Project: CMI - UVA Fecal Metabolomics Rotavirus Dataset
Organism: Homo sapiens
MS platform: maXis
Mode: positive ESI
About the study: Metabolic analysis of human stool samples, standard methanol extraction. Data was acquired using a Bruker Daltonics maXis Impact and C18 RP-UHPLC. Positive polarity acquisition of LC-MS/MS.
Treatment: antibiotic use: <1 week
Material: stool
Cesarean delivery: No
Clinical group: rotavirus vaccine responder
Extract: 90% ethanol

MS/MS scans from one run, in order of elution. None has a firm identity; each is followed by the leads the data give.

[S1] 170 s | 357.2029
strong (>30%): 148.112 [C10H14N+] 150.128 [C10H16N+] 259.184 277.192 [C16H25N2O2+ (CH4O4 lost)] 295.203 [C16H27N2O3+ (CH2O3 lost)] 313.214 [C16H29N2O4+ (CO2 lost)]
medium (5-30%): 94.065 [C6H8N+] 98.096 [C6H12N+] 163.077 178.124 [C11H16NO+] 196.136 296.207 355.225 357.208
Annotation?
Tentative composition C17H29N2O6+.

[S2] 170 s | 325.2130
strong (>30%): 325.213 [C17H29N2O4+ precursor]
medium (5-30%): 221.166 [C13H21N2O+] 239.177 [C13H23N2O2+ (C4H6O2 lost)] 307.204
weak (<5%): 109.075 [C6H9N2+] 110.085 114.068 123.091 [C7H11N2+] 137.107 [C8H13N2+] 152.107 [C9H14NO+] 179.155 [C11H19N2+] 193.170 [C12H21N2+] 222.171 323.201
What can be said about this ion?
Tentative composition C17H29N2O4+.

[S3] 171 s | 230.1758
strong (>30%): 184.170 [C11H22NO+ (CH2O2 lost)]
medium (5-30%): 166.159 [C11H20N+ (CH2O2 + H2O lost)] 185.174 230.176 [C12H24NO3+ precursor]
weak (<5%): 79.053 82.063 84.080 86.098 93.070 95.084 98.096 107.084 123.109 167.162
Annotation?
Likely formula C12H23NO3 ([M+H]+, ion C12H24NO3+). Likely class: Carboxylic acids and derivatives. A better scan would help confirm this.

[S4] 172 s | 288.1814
strong (>30%): 172.134 [C9H18NO2+] 288.182 [C14H26NO5+ precursor]
medium (5-30%): 99.043 116.070 [C5H10NO2+] 117.055 [C5H9O3+] 154.123 [C9H16NO+] 173.136 228.162 252.162 270.172
weak (<5%): 95.085 [C7H11+] 174.078 210.152 234.153
What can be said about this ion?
Likely formula C14H25NO5 ([M+H]+, ion C14H26NO5+). A better scan would help confirm this.

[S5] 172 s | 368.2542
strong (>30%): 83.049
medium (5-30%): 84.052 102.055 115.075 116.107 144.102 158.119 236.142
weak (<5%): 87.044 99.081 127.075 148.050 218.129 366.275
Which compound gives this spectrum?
Low-mass fragments fit 158.119 C8H16NO2+, 144.102 C7H14NO2+, 116.107 C6H14NO+, 102.055 C4H8NO2+. Ranked ion formulas (unconfirmed): C19H34N3O4+ (83% of fragment height). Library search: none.

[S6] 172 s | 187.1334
strong (>30%): 141.090 [C8H13O2+ (C2H6O lost)]
medium (5-30%): 81.069 [C6H9+] 88.074 93.069 [C7H9+ (C3H10O3 lost)] 97.065 [C6H9O+ (C4H10O2 lost)] 98.062 99.082 111.077 113.061 123.079 127.075 [C7H11O2+ (C3H8O lost)] 142.095 153.093 171.102 [C9H15O3+ (CH4 lost)]
Annotation?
Likely formula C10H18O3 ([M+H]+, ion C10H19O3+).
Structure candidates for C10H18O3 [M+H]+, most likely first: 1-[(2S,4R,5R)-2-ethyl-5-methyl-1,3-dioxan-4-yl]propan-2-one, CCC1OCC(C)C(CC(C)=O)O1 0.10; ethyl 2-acetylhexanoate, CCCCC(C(C)=O)C(=O)OCC 0.05; none of these 0.85

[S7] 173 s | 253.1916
strong (>30%): 167.155 [C10H19N2+ (C4H6O2 lost)] 253.193 [C14H25N2O2+ precursor]
medium (5-30%): 137.107 [C8H13N2+]
weak (<5%): 87.044 [C4H7O2+] 110.081 110.100 123.089 124.099 168.158 180.076 208.100 219.137 224.125 235.182 [C14H23N2O+ (H2O lost)]
Which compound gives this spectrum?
Tentative composition C14H25N2O2+. A better scan would help confirm this.

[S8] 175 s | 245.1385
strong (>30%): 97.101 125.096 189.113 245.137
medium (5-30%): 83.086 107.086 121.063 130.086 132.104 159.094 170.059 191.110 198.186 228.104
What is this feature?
Tentative composition C12H21O5+.

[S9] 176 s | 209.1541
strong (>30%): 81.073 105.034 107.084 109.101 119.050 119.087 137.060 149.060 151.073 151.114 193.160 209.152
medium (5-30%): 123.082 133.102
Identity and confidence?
Tentative composition C13H21O2+.

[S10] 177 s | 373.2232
strong (>30%): 109.101 [C8H13+] 115.075 [C6H11O2+] 135.117 [C10H15+] 193.160 [C13H21O+] 211.171
medium (5-30%): 83.049 [C5H7O+] 95.086 [C7H11+] 119.086 [C9H11+] 123.080 [C8H11O+] 133.103 158.117 175.147 212.172 371.259
Identity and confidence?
Ion formula C19H33O7+; adduct and structure open. Likely class: Fatty Acyls.

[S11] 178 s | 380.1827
strong (>30%): 248.141 [C15H20O3+•]
medium (5-30%): 83.049 [C5H7O+] 150.067 [C7H8N3O+] 249.144
weak (<5%): 121.061 149.058 153.091 158.122 185.083 232.156 269.196 312.180 378.189 378.231
What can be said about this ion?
Likely CCCCCC(=O)Cc1cnc2ccn(C3OC(CO)C(O)C3O)c(=O)n12 (C18H25N3O6, [M+H]+). Likely class: Pyrimidine nucleosides.
Structure candidates for C18H25N3O6 [M+H]+, most likely first: CCCCCC(=O)Cc1cnc2ccn(C3OC(CO)C(O)C3O)c(=O)n12 0.73; none of these 0.27

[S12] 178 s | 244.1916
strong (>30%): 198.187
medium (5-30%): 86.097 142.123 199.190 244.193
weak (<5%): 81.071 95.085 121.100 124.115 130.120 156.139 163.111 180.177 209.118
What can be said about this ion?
Ion formula C13H26NO3+; adduct and structure open. A better scan would help confirm this.

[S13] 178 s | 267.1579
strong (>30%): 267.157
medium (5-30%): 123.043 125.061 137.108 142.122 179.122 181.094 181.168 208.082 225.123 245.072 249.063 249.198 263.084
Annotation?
Low-mass fragments fit 137.108 C8H13N2+. No confident formula. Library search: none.

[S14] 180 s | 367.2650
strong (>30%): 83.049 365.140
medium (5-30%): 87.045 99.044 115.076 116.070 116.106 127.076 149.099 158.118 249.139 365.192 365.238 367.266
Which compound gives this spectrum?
Low-mass fragments fit 158.118 C8H16NO2+, 127.076 C7H11O2+, 116.070 C5H10NO2+, 115.076 C6H11O2+, 99.044 C5H7O2+, 87.045 C4H7O2+. No confident formula. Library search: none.

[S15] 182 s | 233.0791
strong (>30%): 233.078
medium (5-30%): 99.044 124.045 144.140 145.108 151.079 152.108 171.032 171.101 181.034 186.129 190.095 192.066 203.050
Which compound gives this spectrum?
Tentative composition C11H14NaO4+.

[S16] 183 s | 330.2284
strong (>30%): 109.101 [C8H13+] 127.111 [C8H15O+] 149.060 [C9H9O2+] 283.110 330.229 [C17H32NO5+ precursor]
medium (5-30%): 85.030 105.034 [C7H5O+] 198.080 213.103 226.075 241.098 255.117 271.159 301.124
Best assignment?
Tentative composition C17H32NO5+.

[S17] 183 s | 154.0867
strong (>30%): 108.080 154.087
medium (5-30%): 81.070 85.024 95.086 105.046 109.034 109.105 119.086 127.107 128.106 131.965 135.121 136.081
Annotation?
Tentative composition C8H12NO2+.

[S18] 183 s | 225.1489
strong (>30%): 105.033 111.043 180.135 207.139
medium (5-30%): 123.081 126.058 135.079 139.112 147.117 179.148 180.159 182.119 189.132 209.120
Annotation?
Ion formula C13H21O3+; adduct and structure open. Much of the strong signal is not assigned to this ion.

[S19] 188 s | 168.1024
strong (>30%): 150.091 [C9H12NO+ (H2O lost)] 168.102 [C9H14NO2+ precursor]
medium (5-30%): 82.064 87.044 [C4H7O2+ (C5H7N lost)]
weak (<5%): 84.959 105.031 109.064 109.103 123.078 131.074 132.081 [C9H10N+ (2 H2O lost)] 133.086 147.056 151.094
Best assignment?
Ion formula C9H14NO2+; adduct and structure open. A better scan would help confirm this.
Structure candidates for C9H13NO2 [M+H]+, most likely first: Metaraminol, CC(N)C(O)c1cccc(O)c1 0.07; Ecgonidine, CN1C2CC=C(C(=O)O)C1CC2 0.04; none of these 0.89

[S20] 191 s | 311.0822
strong (>30%): 156.076 [C6H10N3O2+ from *Nc1cc(OC)nc(OC)n1] 311.082 [C12H15N4O4S+ precursor]
medium (5-30%): 85.028 [C4H5O2+] 92.049 [C6H6N+ from *c1ccc(N)cc1] 108.044 [C6H6NO+] 156.012 [C6H6NO2S+ from *S(=O)(=O)c1ccc(N)cc1] 218.024 [C6H8N3O4S+ from *S(=O)(=O)Nc1cc(OC)nc(OC)n1] 245.101 309.169
weak (<5%): 137.094 141.055 [C7H9O3+] 245.050 [C11H9N4OS+ (CH6O3 lost)] 309.130 309.223
Which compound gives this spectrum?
Likely Sulfadimethoxine, COc1cc(NS(=O)(=O)c2ccc(N)cc2)nc(OC)n1 (C12H14N4O4S, [M+H]+).
Structure candidates for C12H14N4O4S [M+H]+, most likely first: Sulfadimethoxine, COc1cc(NS(=O)(=O)c2ccc(N)cc2)nc(OC)n1 0.75; sulphamoprine, COc1cc(OC)nc(NS(=O)(=O)c2ccc(N)cc2)n1 0.09; Sulfadoxine, COc1ncnc(NS(=O)(=O)c2ccc(N)cc2)c1OC 0.05; none of these 0.11

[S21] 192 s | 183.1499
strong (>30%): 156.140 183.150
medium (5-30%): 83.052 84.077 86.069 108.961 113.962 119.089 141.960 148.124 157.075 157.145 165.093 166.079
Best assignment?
Ion formula C10H19N2O+; adduct and structure open. A better scan would help confirm this. Much of the strong signal is not assigned to this ion.

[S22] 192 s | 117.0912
strong (>30%): 89.060 [C4H9O2+ (C2H4 lost)] 117.091 [C6H13O2+ precursor]
medium (5-30%): 75.043 [C3H7O2+ (C3H6 lost)] 83.049 [C5H7O+ (CH6O lost)] 87.045 [C4H7O2+ (C2H6 lost)]
weak (<5%): 79.053 81.072 88.046 91.053 97.062 99.043 99.084
Annotation?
Likely formula C6H12O2 ([M+H]+, ion C6H13O2+). A better scan would help confirm this.
Structure candidates for C6H12O2 [M+H]+, most likely first: Butyl acetate, CCCCOC(C)=O 0.40; ethyl butanoate, CCCC(=O)OCC 0.10; 3-butyldioxetane, CCCCC1COO1 0.07; none of these 0.43

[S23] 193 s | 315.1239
strong (>30%): 105.034 [C7H5O+ benzoyl] 149.061 [C9H9O2+ from *CCOC(=O)c1ccccc1]
medium (5-30%): 107.049 [C7H7O+ from *C(=O)c1ccccc1] 133.066 150.063
weak (<5%): 81.070 108.049 121.099 134.070 144.093 188.069 233.122 268.196 313.208
Annotation?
Likely Diethylene glycol dibenzoate, O=C(OCCOCCOC(=O)c1ccccc1)c1ccccc1 (C18H18O5, [M+H]+).
Structure candidates for C18H18O5 [M+H]+, most likely first: Diethylene glycol dibenzoate, O=C(OCCOCCOC(=O)c1ccccc1)c1ccccc1 0.78; none of these 0.22

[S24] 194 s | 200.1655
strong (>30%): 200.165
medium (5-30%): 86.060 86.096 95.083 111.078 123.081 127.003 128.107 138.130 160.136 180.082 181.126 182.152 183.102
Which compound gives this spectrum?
Tentative composition C11H22NO2+.

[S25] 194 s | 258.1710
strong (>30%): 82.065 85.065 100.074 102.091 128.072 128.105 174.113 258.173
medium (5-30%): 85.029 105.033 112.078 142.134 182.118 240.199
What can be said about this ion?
Low-mass fragments fit 174.113 C8H16NO3+, 142.134 C7H16N3+, 85.065 C5H9O+, 85.029 C4H5O2+, 82.065 C5H8N+. Ranked ion formulas (unconfirmed): C13H24NO4+ (48% of fragment height). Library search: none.

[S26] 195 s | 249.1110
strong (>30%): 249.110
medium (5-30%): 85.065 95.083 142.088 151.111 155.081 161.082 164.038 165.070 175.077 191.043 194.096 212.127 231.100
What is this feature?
Tentative composition C12H18NaO4+. A better scan would help confirm this.

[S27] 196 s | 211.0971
strong (>30%): 105.033 [C7H5O+] 149.060 [C9H9O2+ (C2H6O2 lost)]
medium (5-30%): 106.037 150.065
weak (<5%): 95.047 193.162
Which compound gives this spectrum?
Tentatively 2-(2-Hydroxyethoxy)ethyl benzoate, O=C(OCCOCCO)c1ccccc1 (C11H14O4, [M+H]+). Likely class: Benzene and substituted derivatives. A better scan would help confirm this.
Structure candidates for C11H14O4 [M+H]+, most likely first: 2-(2-Hydroxyethoxy)ethyl benzoate, O=C(OCCOCCO)c1ccccc1 0.60; none of these 0.40

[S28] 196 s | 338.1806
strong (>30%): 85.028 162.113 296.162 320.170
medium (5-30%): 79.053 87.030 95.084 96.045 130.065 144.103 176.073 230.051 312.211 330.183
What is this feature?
Precursor loses H2O to 320.170. Low-mass fragments fit 162.113 C7H16NO3+, 144.103 C7H14NO2+, 130.065 C9H8N+, 96.045 C5H6NO+, 85.028 C4H5O2+. No confident formula. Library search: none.

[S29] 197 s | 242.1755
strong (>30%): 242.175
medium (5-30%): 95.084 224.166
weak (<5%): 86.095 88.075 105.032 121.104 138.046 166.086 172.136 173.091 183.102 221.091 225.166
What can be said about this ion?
Ion formula C13H24NO3+; adduct and structure open.
